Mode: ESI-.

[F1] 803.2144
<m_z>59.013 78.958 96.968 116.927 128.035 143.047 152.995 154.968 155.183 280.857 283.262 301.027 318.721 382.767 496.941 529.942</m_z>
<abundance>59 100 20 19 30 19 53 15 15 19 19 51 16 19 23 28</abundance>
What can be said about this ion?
Formula: undetermined. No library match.

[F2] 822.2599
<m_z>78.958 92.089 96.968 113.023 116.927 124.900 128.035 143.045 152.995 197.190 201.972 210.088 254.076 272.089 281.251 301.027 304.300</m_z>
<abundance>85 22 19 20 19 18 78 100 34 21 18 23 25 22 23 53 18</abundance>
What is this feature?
Formula: undetermined. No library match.

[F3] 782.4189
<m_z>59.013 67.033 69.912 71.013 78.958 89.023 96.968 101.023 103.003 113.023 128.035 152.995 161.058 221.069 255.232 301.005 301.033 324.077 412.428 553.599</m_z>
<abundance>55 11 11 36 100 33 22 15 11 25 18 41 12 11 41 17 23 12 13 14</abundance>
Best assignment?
Formula: undetermined. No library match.

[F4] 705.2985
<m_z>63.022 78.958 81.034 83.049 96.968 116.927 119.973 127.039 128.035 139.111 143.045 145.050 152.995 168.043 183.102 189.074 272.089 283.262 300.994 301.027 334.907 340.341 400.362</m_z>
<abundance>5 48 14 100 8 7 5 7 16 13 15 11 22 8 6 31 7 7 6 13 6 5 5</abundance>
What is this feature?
Formula: undetermined. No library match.

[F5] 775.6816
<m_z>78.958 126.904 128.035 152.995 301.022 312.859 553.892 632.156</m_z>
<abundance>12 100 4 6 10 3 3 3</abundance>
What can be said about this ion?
Best ion formula, uncertain: C49H91O6-. Some main peaks are unassigned, so the spectrum may be mixed.

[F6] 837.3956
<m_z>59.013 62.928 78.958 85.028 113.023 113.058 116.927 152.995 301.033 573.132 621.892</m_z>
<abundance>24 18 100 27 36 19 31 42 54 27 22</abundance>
<assignment>"C2H3O2-" "" "O3P-" "C4H5O2-" "C5H5O3-" "" "" "" "" "" ""</assignment>
Identity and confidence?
Best ion formula, uncertain: C39H67O15P2-. Confidence 0.55.
Candidates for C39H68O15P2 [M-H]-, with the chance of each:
  CCC=CC=CC=CC=CCCCCCC(=O)OCC(O)COP(=O)(O)OCC(O)COP(=O)(O)OCC(O)COC(=O)CCCCCCCC=CCCCC 0.10
  CCC=CC=CC=CC=CC=CCCCC(=O)OCC(O)COP(=O)(O)OCC(O)COP(=O)(O)OCC(O)COC(=O)CCCCCCCCCCCCC 0.03
  not listed 0.87

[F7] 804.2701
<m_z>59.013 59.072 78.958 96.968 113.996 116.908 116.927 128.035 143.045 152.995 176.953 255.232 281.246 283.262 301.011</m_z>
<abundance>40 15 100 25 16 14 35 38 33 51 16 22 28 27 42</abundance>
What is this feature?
Formula: undetermined. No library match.

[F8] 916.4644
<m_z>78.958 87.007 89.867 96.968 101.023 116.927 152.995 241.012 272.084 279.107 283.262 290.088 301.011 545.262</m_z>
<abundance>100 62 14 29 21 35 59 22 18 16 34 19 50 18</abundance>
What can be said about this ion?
Formula: undetermined. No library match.

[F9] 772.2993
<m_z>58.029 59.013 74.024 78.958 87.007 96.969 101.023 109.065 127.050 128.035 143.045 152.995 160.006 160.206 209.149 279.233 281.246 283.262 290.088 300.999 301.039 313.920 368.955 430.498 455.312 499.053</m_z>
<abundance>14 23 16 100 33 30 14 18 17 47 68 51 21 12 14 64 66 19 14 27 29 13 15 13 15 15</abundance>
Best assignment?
Formula: undetermined. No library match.

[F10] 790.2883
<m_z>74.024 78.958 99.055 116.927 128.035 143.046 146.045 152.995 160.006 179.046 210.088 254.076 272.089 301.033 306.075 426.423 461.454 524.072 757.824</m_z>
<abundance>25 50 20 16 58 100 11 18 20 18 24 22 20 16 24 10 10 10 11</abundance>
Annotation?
Formula: undetermined. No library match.

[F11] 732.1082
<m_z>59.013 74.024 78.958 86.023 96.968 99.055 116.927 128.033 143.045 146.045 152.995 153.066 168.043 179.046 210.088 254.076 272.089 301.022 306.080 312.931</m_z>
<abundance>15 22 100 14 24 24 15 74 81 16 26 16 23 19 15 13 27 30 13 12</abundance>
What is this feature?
Formula: undetermined. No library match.

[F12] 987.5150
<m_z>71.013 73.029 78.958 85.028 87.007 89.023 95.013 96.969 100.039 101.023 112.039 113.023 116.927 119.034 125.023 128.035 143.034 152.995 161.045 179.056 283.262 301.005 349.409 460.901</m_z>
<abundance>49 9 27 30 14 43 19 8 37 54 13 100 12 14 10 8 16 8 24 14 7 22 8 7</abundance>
<assignment>"C3H3O2-" "C3H5O2-" "" "C4H5O2-" "C3H3O3-" "C3H5O3-" "C5H3O2-" "" "" "C4H5O3-" "" "C5H5O3-" "" "C4H7O4-" "C6H5O3-" "" "C6H7O4-" "" "C6H9O5-" "" "C18H35O2-" "" "" ""</assignment>
Annotation?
Best ion formula, uncertain: C49H79O20-. Confidence 0.56.

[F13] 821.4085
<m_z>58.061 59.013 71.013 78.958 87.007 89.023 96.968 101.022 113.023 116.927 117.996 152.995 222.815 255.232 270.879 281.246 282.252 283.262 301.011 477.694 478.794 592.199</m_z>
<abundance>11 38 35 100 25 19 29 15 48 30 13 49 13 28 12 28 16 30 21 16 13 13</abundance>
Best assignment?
Formula: undetermined. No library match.

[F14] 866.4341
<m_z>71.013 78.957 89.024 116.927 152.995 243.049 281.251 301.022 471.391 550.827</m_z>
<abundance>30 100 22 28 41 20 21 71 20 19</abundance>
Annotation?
Formula: undetermined. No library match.

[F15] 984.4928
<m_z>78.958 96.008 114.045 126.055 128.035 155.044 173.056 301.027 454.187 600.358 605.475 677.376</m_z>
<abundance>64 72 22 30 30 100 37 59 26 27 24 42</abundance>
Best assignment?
Formula: undetermined. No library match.

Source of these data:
Organism listed for the study: Rattus norvegicus
Mass spectrometer: Thermo Q Exactive HF-X Orbitrap
Preparation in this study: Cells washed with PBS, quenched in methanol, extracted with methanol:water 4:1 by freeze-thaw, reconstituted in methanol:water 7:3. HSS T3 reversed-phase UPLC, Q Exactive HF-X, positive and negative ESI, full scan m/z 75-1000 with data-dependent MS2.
Sample: method: negative ion mode, reversed phase HSS T3; chromatography: Reversed phase; ACQUITY UPLC HSS T3 (100 x 2.1mm,1.8um); material: Rat H9C2 cell line
Title: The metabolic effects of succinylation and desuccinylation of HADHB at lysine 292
